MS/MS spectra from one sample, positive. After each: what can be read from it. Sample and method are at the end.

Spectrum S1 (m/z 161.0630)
> mz:61.0114 ab:14 "C2H5S+"
> mz:63.0270 ab:1
> mz:69.0342 ab:1
> mz:71.0498 ab:17 "C4H7O+ (loss of C3H6OS)"
> mz:99.0445 ab:70 "C5H7O2+ (loss of C2H6S)"
> mz:104.0710 ab:2
> mz:119.9573 ab:1
> mz:161.0631 ab:100 "C7H13O2S+ (precursor)"
ID: Best ion formula, uncertain: C7H13O2S+. Estimated probability 0.84. It comes off at 0.7 min.
Candidates for C7H13O2S [M]+, with the chance of each: [(E)-4-methoxy-4-oxobut-2-enyl]-dimethylsulfanium, COC(=O)C=CC[S+](C)C: 10%; C=C(C[S+](C)C)C(=O)OC (in silico): 5%; CC(=O)C(=O)CC[S+](C)C (in silico): 4%; not listed: 81%

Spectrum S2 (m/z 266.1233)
> mz:60.0449 ab:5 "C2H6NO+"
> mz:74.0607 ab:7 "C3H8NO+"
> mz:86.0970 ab:7 "C5H12N+"
> mz:120.0652 ab:5 "C4H10NO3+"
> mz:134.0602 ab:6 "C8H8NO+"
> mz:152.0698 ab:5
> mz:154.0499 ab:6 "C7H8NO3+"
> mz:156.0650 ab:5 "C7H10NO3+"
> mz:176.1070 ab:18
> mz:177.1148 ab:53
> mz:180.0650 ab:5 "C9H10NO3+ (loss of CH10O4)"
> mz:198.0763 ab:13 "C9H12NO4+ (loss of CH8O3)"
> mz:216.0864 ab:15 "C9H14NO5+ (loss of CH6O2)"
> mz:220.9326 ab:7
> mz:230.1024 ab:12 "C10H16NO5+ (loss of 2 H2O)"
> mz:234.0972 ab:26 "C9H16NO6+ (loss of CH4O)"
> mz:248.1131 ab:48 "C10H18NO6+ (loss of H2O)"
> mz:266.1225 ab:100 "C10H20NO7+ (precursor)"
ID: C10H20NO7+; most likely C10H19NO7 as [M+H]+. No structure assigned. Estimated probability 0.82. It comes off at 0.8 min.

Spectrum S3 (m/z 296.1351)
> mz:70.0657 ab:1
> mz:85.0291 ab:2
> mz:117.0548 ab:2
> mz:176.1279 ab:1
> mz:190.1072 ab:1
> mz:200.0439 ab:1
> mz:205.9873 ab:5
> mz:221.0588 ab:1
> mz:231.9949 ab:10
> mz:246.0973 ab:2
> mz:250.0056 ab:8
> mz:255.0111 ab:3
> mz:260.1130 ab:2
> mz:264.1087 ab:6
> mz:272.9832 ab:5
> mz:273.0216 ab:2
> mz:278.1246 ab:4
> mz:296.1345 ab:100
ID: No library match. No formula scored well. Precursor loses H2O to 278.1246, CH4O to 264.1087. Small ions: 117.0548 C5H9O3+, 85.0291 C4H5O2+, 70.0657 C4H8N+. It comes off at 0.9 min.

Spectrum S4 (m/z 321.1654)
> mz:134.0600 ab:12 "C8H8NO+"
> mz:135.0441 ab:12 "C8H7O2+"
> mz:154.0501 ab:13 "C7H8NO3+"
> mz:167.0817 ab:12 "C8H11N2O2+"
> mz:177.0657 ab:17
> mz:193.0973 ab:23 "C10H13N2O2+"
> mz:194.0814 ab:28 "C10H12NO3+"
> mz:195.0653 ab:51 "C10H11O4+"
> mz:209.0922 ab:16 "C10H13N2O3+"
> mz:212.0915 ab:12 "C10H14NO4+"
> mz:235.1076 ab:35 "C12H15N2O3+ (loss of CH10O4)"
> mz:253.1184 ab:35 "C12H17N2O4+ (loss of CH8O3)"
> mz:254.1023 ab:27 "C12H16NO5+ (loss of CH9NO2)"
> mz:271.1290 ab:28 "C12H19N2O5+ (loss of CH6O2)"
> mz:285.1450 ab:11 "C13H21N2O5+ (loss of 2 H2O)"
> mz:289.1389 ab:47
> mz:303.1546 ab:31
> mz:321.1653 ab:100 "C13H25N2O7+ (precursor)"
ID: C13H25N2O7+; most likely C13H24N2O7 as [M+H]+. No structure assigned. Estimated probability 0.87. It comes off at 0.9 min.

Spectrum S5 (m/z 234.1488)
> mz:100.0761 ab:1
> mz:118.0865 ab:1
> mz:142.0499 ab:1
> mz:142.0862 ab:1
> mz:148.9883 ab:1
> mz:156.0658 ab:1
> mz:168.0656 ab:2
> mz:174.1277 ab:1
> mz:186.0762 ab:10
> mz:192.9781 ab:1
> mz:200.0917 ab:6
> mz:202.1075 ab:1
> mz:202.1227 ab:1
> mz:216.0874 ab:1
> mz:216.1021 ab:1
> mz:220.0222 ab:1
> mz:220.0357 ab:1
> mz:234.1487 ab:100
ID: Best ion formula, uncertain: C14H20NO2+. It comes off at 0.9 min.

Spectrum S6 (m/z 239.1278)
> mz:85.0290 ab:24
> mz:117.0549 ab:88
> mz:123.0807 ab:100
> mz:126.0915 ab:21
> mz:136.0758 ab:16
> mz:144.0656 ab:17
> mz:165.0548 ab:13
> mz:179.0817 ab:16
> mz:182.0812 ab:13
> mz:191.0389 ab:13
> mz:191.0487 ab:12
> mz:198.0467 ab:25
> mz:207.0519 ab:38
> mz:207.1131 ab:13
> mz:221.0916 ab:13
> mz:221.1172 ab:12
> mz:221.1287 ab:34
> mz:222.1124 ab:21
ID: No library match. No formula scored well. Precursor loses H2O to 221.1172. Small ions: 123.0807 C8H11O+, 117.0549 C5H9O3+, 85.0290 C4H5O2+. It comes off at 0.9 min.

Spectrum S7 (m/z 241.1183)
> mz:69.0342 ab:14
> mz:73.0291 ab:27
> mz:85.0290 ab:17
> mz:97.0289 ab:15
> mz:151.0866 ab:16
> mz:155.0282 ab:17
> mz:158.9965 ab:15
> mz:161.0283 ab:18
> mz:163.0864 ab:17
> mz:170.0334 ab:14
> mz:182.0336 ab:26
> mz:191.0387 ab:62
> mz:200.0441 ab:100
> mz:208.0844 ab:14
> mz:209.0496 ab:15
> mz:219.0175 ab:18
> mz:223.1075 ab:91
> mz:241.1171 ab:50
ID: The ion is C11H17N2O4+. This scan alone may not settle the call. It comes off at 0.9 min.

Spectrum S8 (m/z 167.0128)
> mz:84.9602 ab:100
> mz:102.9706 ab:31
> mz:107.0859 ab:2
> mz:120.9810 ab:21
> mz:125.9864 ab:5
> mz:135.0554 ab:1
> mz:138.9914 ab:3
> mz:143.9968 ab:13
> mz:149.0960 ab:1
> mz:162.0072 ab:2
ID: Likely inorganic or metal-containing ion. Estimated probability 0.80. It comes off at 0.7 min.

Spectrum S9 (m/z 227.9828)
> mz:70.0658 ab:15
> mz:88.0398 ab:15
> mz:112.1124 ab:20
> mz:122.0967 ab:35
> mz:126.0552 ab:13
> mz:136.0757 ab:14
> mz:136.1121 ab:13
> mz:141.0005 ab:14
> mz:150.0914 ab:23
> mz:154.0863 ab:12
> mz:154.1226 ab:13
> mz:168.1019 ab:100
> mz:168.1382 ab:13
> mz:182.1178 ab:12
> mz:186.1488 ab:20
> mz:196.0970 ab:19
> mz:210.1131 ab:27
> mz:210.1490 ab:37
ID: Likely inorganic or metal-containing ion. This scan alone may not settle the call. Estimated probability 0.78. It comes off at 0.9 min.

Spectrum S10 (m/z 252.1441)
> mz:60.0452 ab:2
> mz:74.0607 ab:2
> mz:84.0449 ab:1
> mz:85.0290 ab:1
> mz:86.0970 ab:3 "C5H12N+"
> mz:102.0553 ab:1
> mz:104.1074 ab:60 "C5H14NO+"
> mz:106.0502 ab:4 "C3H8NO3+"
> mz:120.0657 ab:2
> mz:132.1020 ab:10 "C6H14NO2+"
> mz:146.0812 ab:1
> mz:198.0764 ab:2
> mz:216.0866 ab:5
> mz:218.9798 ab:2
> mz:218.9931 ab:3
> mz:220.0818 ab:1
> mz:234.0972 ab:10
> mz:252.1443 ab:100 "C10H22NO6+ (precursor)"
ID: C10H22NO6+; most likely C10H22NO6 as [M]+. No structure assigned. Estimated probability 0.75. It comes off at 0.8 min.
Candidates for C10H22NO6 [M]+, with the chance of each: C[N+](C)(C)CCOC(=O)C(O)C(O)C(O)CO (in silico): 20%; not listed: 80%

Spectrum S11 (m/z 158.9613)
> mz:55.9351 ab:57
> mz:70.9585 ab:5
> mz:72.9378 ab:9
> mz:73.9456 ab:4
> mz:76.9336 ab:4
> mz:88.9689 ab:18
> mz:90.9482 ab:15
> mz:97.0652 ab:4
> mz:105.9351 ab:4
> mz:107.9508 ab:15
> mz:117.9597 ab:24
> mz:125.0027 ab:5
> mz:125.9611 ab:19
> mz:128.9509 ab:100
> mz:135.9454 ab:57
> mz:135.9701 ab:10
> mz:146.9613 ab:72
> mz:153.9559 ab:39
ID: Likely inorganic or metal-containing ion. Estimated probability 0.80. It comes off at 0.7 min.

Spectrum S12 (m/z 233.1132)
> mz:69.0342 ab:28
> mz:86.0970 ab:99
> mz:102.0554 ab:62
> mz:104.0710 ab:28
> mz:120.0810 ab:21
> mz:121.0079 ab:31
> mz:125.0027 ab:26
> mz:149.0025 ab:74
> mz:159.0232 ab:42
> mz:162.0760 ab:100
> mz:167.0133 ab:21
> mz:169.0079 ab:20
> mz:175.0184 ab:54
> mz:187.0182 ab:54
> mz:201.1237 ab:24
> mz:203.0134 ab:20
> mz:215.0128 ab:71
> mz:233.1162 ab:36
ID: C9H17N2O5+; most likely C9H16N2O5 as [M+H]+. No structure assigned. It comes off at 0.9 min.

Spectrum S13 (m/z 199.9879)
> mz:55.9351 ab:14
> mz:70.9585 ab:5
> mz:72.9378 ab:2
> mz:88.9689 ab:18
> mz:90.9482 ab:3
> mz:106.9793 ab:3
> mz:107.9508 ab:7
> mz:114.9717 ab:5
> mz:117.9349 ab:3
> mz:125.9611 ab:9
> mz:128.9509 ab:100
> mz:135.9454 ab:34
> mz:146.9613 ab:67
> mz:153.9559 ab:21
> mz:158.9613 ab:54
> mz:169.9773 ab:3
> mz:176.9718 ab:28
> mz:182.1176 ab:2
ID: Likely inorganic or metal-containing ion. Estimated probability 0.80. It comes off at 0.8 min.

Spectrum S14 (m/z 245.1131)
> mz:72.0813 ab:1 "C4H10N+"
> mz:151.0867 ab:1 "C8H11N2O+ (loss of C2H6O4)"
> mz:170.0810 ab:1 "C8H12NO3+ (loss of C2H5NO2)"
> mz:186.0999 ab:12
> mz:197.0921 ab:1 "C9H13N2O3+ (loss of CH4O2)"
> mz:199.1075 ab:1 "C9H15N2O3+ (loss of CH2O2)"
> mz:209.0921 ab:3 "C10H13N2O3+ (loss of 2 H2O)"
> mz:220.2216 ab:2
> mz:227.1028 ab:1 "C10H15N2O4+ (loss of H2O)"
> mz:230.0896 ab:11 "C9H14N2O5+•"
> mz:245.1130 ab:100 "C10H17N2O5+ (precursor)"
ID: [M+H]+ of C10H16N2O5, probably Palythine, COC1=C(NCC(=O)O)CC(O)(CO)CC1=N. Likely class: Carboxylic acids and derivatives. Estimated probability 0.78. It comes off at 0.8 min.
Candidates for C10H16N2O5 [M+H]+, with the chance of each: Palythine, COC1=C(NCC(=O)O)CC(O)(CO)CC1=N: 78%; not listed: 22%

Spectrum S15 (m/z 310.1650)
> mz:87.0446 ab:2 "C4H7O2+"
> mz:88.0399 ab:17 "C3H6NO2+"
> mz:132.0811 ab:2 "C9H10N+"
> mz:149.0962 ab:3 "C10H13O+"
> mz:165.0914 ab:4 "C10H13O2+"
> mz:191.1071 ab:4 "C12H15O2+"
> mz:192.1022 ab:5 "C11H14NO2+"
> mz:223.1330 ab:2 "C13H19O3+ (loss of C3H5NO2)"
> mz:231.9951 ab:16
> mz:232.1339 ab:2 "C14H18NO2+ (loss of C2H6O3)"
> mz:250.0053 ab:12
> mz:250.1436 ab:10 "C14H20NO3+ (loss of C2H4O2)"
> mz:252.1235 ab:8 "C13H18NO4+ (loss of C3H6O)"
> mz:255.0109 ab:6
> mz:268.1547 ab:2 "C14H22NO4+ (loss of C2H2O)"
> mz:273.0232 ab:2
> mz:278.1240 ab:2
> mz:310.1656 ab:100 "C16H24NO5+ (precursor)"
ID: The ion is C16H24NO5+. This scan alone may not settle the call. Estimated probability 0.95. It comes off at 1.0 min.

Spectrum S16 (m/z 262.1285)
> mz:70.0658 ab:7 "C4H8N+"
> mz:74.0607 ab:9 "C3H8NO+"
> mz:85.0289 ab:16 "C4H5O2+"
> mz:142.0862 ab:6 "C7H12NO2+"
> mz:157.0077 ab:8
> mz:157.9659 ab:12
> mz:162.9692 ab:7
> mz:185.9613 ab:16
> mz:186.9688 ab:8
> mz:212.0917 ab:10 "C10H14NO4+ (loss of CH6O2)"
> mz:215.9717 ab:11
> mz:217.9458 ab:35
> mz:226.1071 ab:7 "C11H16NO4+ (loss of 2 H2O)"
> mz:239.0339 ab:16
> mz:244.1188 ab:31 "C11H18NO5+ (loss of H2O)"
> mz:244.1332 ab:6
> mz:257.0443 ab:8
> mz:262.1283 ab:100 "C11H20NO6+ (precursor)"
ID: Best ion formula, uncertain: C11H20NO6+. Estimated probability 0.76. It comes off at 0.9 min.

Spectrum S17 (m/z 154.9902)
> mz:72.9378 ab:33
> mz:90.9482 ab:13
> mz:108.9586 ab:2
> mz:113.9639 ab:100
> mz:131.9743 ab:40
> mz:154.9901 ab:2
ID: Likely inorganic or metal-containing ion. Estimated probability 0.80. It comes off at 0.7 min.

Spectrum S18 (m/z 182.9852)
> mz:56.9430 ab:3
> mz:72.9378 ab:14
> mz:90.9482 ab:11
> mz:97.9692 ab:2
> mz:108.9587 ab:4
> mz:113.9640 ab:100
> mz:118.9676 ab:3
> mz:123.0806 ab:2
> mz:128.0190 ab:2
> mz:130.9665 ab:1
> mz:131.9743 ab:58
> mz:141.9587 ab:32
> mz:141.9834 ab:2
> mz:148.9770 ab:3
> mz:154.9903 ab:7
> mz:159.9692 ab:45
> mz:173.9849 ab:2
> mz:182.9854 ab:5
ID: Likely inorganic or metal-containing ion. Estimated probability 0.80. It comes off at 1.0 min.

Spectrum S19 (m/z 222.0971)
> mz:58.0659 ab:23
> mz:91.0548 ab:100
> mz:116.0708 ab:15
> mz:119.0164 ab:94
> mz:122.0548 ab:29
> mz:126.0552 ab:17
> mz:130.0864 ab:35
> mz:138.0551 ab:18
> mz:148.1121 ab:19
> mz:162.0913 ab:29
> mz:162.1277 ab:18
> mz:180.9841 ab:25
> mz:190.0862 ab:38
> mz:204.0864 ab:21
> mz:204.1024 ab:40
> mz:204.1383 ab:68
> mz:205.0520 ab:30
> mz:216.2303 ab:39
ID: C8H16NO6+; most likely C8H15NO6 as [M+H]+. No structure assigned. It comes off at 0.9 min.

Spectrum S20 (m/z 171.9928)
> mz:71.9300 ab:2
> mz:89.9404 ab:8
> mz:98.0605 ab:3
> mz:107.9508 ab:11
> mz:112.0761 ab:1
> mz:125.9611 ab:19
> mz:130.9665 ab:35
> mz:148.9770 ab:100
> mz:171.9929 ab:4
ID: Likely inorganic or metal-containing ion. Estimated probability 0.80. It comes off at 0.8 min.

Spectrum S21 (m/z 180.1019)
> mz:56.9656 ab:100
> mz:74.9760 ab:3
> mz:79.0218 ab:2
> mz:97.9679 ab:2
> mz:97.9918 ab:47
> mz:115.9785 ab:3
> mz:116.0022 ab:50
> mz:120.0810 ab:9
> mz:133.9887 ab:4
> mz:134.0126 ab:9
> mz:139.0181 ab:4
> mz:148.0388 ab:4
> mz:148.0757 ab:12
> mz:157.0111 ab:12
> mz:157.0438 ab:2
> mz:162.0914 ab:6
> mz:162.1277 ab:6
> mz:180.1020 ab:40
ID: C10H14NO2+; most likely C10H13NO2 as [M+H]+. No structure assigned. Much of the strong signal is not assigned to this ion. It comes off at 0.9 min.

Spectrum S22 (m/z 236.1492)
> mz:57.0343 ab:1 "C3H5O+"
> mz:58.0659 ab:2 "C3H8N+"
> mz:59.0736 ab:1
> mz:60.0815 ab:2 "C3H10N+ protonated trimethylamine"
> mz:75.0447 ab:1 "C3H7O2+"
> mz:87.0447 ab:1 "C4H7O2+"
> mz:131.0702 ab:1 "C6H11O3+"
> mz:236.1493 ab:100 "C10H22NO5+ (precursor)"
ID: [M+H]+ of C10H21NO5, probably C[N+](C)(C)C(CCOCC(O)CO)C(=O)[O-]. Estimated probability 0.75. It comes off at 0.9 min.
Candidates for C10H21NO5 [M+H]+, with the chance of each: C[N+](C)(C)C(CCOCC(O)CO)C(=O)[O-]: 75%; not listed: 25%

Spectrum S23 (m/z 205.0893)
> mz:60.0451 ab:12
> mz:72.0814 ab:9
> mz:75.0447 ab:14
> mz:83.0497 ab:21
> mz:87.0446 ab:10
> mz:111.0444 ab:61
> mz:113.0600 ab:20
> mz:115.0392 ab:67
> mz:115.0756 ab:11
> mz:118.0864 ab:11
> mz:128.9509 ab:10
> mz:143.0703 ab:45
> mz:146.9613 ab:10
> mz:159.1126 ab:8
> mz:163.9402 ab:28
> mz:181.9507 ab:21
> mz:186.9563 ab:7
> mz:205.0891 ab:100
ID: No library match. No formula scored well. Small ions: 143.0703 C7H11O3+, 115.0756 C6H11O2+, 115.0392 C5H7O3+, 113.0600 C6H9O2+, 87.0446 C4H7O2+, 83.0497 C5H7O+, 75.0447 C3H7O2+. It comes off at 0.8 min.

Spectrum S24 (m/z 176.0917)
> mz:56.0502 ab:7 "C3H6N+"
> mz:84.0449 ab:100 "C4H6NO+ (loss of C3H8O3)"
> mz:97.0080 ab:3
> mz:98.0605 ab:3
> mz:99.0444 ab:1
> mz:102.0553 ab:1
> mz:106.9923 ab:12
> mz:116.0708 ab:94 "C5H10NO2+ (loss of C2H4O2)"
> mz:118.0866 ab:1
> mz:125.0026 ab:23
> mz:127.0392 ab:3
> mz:144.0655 ab:77 "C6H10NO3+ (loss of CH4O)"
> mz:144.1019 ab:4
> mz:158.0029 ab:10
> mz:158.0812 ab:15 "C7H12NO3+ (loss of H2O)"
> mz:159.0652 ab:16 "C7H11O4+ (loss of NH3)"
> mz:176.0917 ab:25 "C7H14NO4+ (precursor)"
ID: Tentatively dimethyl 2-aminopentanedioate, COC(=O)CCC(N)C(=O)OC (C7H13NO4, [M+H]+). Estimated probability 0.69. It comes off at 0.8 min.
Candidates for C7H13NO4 [M+H]+, with the chance of each: dimethyl 2-aminopentanedioate, COC(=O)CCC(N)C(=O)OC: 69%; not listed: 31%

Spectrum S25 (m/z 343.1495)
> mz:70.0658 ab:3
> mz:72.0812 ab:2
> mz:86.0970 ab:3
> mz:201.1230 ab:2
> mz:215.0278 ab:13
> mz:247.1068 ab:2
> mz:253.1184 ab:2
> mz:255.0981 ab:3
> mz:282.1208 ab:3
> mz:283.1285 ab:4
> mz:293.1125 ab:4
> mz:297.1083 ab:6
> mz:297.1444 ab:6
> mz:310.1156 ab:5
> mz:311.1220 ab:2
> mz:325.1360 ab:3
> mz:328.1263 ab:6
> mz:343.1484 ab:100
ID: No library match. No formula scored well. Precursor loses CH2O2 to 297.1444, C2H6O to 297.1083, C2H4O2 to 283.1285. Small ions: 86.0970 C5H12N+, 72.0812 C4H10N+, 70.0658 C4H8N+. Commonly read as 86.0970 (leucine or isoleucine immonium), 70.0658 (proline immonium), though other structures fit. It comes off at 0.9 min.

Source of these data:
Source given for the study: environmental samples
Material: marine dissolved organic matter, PPL extract
Method: laboratory 8
Extract: PPL solid-phase extraction
Title: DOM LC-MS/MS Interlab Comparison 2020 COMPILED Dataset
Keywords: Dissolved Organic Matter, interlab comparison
